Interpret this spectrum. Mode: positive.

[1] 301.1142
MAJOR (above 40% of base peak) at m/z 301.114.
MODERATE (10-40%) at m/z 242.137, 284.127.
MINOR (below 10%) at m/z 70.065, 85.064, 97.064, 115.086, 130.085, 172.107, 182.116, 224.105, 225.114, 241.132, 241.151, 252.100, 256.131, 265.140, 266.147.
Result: Ion formula probably C14H18N2NaO4+. This ion alone may not settle the call. It comes off at 4.7 min.

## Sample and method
Listed for the study as a whole: environmental samples, Synechococcus
Instrument: Q Exactive Plus
Preparation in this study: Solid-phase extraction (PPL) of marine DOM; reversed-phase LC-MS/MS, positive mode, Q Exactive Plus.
This injection: material: algal extract; method: positive mode MS2, Q Exactive Plus
Study: DOM Inter-Laboratory-LCMS-2021-Lab030
